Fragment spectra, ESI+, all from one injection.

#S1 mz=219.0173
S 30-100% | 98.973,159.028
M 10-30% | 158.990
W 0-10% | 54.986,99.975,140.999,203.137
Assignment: Likely metal adduct ion. Retention 0.1 min.

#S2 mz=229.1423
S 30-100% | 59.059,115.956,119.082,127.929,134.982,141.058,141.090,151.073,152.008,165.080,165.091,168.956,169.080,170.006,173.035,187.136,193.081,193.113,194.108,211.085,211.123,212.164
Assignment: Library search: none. No confident formula. Fragments with one fitting formula: 59.059 C2H7N2+. Retention 0.4 min.

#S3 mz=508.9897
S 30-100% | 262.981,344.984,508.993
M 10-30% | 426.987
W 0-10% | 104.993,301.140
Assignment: Likely inorganic or metal-containing ion. Retention 0.4 min.

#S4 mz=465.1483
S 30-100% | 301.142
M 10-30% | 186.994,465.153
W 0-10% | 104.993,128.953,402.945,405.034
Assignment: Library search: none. Ranked ion formulas (unconfirmed): C25H25N2O5S+, score 0.10. Retention 0.5 min.

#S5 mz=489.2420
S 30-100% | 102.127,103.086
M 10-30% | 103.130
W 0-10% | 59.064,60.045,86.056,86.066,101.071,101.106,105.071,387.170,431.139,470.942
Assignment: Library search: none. Ranked ion formulas (unconfirmed): C26H37N2O5S+, score 0.16. Fragments with one fitting formula: 103.086 C4H11N2O+, 102.127 C6H16N+, 101.106 C5H13N2+. Retention 0.5 min.

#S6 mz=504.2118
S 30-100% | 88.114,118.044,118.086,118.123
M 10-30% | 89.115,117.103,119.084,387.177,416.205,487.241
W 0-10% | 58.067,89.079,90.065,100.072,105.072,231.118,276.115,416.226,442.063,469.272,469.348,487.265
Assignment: Ion formula probably C26H29F3N3O4+. Retention 0.5 min.

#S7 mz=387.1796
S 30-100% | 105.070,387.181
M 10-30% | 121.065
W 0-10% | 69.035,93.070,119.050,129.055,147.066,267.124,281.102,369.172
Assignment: Ion C22H27O6+, likely [M+H]+ of C22H26O6; structure open. Retention 0.7 min.
Structure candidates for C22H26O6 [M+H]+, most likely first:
  Cc1ccc(C2OC3COC(c4ccc(C)cc4)OC3C(C(O)CO)O2)cc1 51%
  Cc1ccc(C2OCC(C3OC(c4ccc(C)cc4)OC3C(O)CO)O2)cc1 5%
  Cc1ccc(C2OCC(C(O)C(O)C3COC(c4ccc(C)cc4)O3)O2)cc1 4%
  not listed 40%

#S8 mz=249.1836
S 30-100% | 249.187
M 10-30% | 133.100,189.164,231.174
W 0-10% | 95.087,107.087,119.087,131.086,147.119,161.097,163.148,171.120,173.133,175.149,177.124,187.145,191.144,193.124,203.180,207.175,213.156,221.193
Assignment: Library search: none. Ranked ion formulas (unconfirmed): C16H25O2+, score 0.89. If C16H25O2+: main product ions: 231.174 C16H23O+, 203.180 C15H23+, 189.164 C14H21+, 163.148 C12H19+, 161.097 C11H13O+, 133.100 C10H13+. Retention 0.7 min.

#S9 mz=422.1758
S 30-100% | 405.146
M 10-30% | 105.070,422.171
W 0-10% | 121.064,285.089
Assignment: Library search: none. Ranked ion formulas (unconfirmed): C28H24NO3+, score 0.54; C20H28N3O5S+, score 0.28. Neutral losses: NH3 to 405.146. Fragments with one fitting formula: 105.070 C8H9+. Retention 0.8 min.

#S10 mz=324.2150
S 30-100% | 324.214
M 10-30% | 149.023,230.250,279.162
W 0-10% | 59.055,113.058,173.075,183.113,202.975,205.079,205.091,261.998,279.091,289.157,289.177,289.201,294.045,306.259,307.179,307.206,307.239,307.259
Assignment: Composition C18H30NO4+; not identified further. A better scan would help confirm this. Retention 0.9 min.

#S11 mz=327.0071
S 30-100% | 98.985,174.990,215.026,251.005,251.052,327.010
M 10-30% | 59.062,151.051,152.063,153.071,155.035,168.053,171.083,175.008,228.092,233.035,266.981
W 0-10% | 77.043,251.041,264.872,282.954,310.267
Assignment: Ion formula probably C9H19Cl3O4P+. This spectrum alone may not be enough to confirm it. Retention 1.0 min.

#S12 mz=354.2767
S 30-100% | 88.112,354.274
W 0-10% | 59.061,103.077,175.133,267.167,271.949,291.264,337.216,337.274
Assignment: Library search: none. Ranked ion formulas (unconfirmed): C24H36NO+, score 0.18; C19H36N3O3+, score 0.10. Fragments with one fitting formula: 88.112 C5H14N+. Retention 1.1 min.

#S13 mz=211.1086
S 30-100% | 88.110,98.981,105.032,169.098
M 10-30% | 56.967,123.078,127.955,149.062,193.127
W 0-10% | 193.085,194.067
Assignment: Ion formula probably C8H20O4P+. This spectrum alone may not be enough to confirm it. Retention 1.2 min.

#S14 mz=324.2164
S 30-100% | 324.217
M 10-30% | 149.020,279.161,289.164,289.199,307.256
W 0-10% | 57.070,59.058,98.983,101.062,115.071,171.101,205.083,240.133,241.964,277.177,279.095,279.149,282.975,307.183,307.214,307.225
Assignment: Ion formula probably C18H30NO4+. A better scan would help confirm this. Retention 1.2 min.

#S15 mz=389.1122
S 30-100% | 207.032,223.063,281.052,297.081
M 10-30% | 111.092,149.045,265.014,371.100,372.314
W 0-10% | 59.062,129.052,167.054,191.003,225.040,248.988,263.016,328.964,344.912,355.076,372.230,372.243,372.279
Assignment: Likely siloxane background ion. Retention 1.4 min.

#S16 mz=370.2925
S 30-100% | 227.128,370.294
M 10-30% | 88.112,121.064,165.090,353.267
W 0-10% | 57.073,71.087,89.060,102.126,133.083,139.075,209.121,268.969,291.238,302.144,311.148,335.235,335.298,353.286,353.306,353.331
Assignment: Assigned ions: 353.267 C21H37O4+, 227.128 C12H19O4+, 165.090 C10H13O2+. Tentatively CCCCCCC(C)(C)c1ccc(OCCOCCOCCO)cc1 or a related isomer (C21H36O4, [M+NH4]+). Retention 1.6 min.
Structure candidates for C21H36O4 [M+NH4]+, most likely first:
  CCCCCCC(C)(C)c1ccc(OCCOCCOCCO)cc1 43%
  2-[2-[2-(4-nonylphenoxy)ethoxy]ethoxy]ethanol, CCCCCCCCCc1ccc(OCCOCCOCCO)cc1 3%
  not listed 54%

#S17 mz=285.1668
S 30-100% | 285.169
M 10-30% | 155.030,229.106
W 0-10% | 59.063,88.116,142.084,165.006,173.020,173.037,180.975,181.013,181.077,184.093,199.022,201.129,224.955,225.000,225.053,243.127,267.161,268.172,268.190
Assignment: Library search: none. No confident formula. Retention 1.6 min.

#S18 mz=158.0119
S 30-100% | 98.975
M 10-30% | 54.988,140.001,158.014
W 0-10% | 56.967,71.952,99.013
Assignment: Likely inorganic or metal-containing ion. Retention 2.5 min.

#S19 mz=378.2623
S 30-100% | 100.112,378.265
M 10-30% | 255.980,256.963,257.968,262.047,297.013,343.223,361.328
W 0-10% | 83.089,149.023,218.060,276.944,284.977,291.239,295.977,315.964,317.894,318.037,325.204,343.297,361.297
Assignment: Fragment formulas: 149.023 C8H5O3+, 100.112 C6H14N+. Ion formula probably C22H36NO4+. Retention 2.6 min.

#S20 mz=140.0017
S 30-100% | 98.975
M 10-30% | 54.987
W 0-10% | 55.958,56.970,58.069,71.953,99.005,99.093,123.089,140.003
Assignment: Likely inorganic or metal-containing ion. Retention 2.6 min.

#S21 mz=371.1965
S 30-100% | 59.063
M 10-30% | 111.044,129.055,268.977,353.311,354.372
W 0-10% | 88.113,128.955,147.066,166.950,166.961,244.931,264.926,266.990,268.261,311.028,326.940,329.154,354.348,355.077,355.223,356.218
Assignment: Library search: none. No confident formula. Fragments with one fitting formula: 129.055 C6H9O3+, 111.044 C6H7O2+, 88.113 C5H14N+. Retention 2.8 min.

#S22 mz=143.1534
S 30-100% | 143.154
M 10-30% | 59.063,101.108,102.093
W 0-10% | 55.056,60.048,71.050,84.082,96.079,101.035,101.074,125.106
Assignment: Ion formula probably C8H19N2+. This spectrum alone may not be enough to confirm it. Retention 2.9 min.

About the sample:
Organism: Homo sapiens
Study design: Plasma from bariatric weight loss clinic patients with different glycemic status (normoglycemic, pre-diabetic, diabetic) and with or without neuropathy was profiled by untargeted metabolomics. The design allows comparing glycemic groups and neuropathy status.
Sample: material: lipid standards; run type: standard; method: reversed-phase LC-MS positive mode QTOF
Dataset: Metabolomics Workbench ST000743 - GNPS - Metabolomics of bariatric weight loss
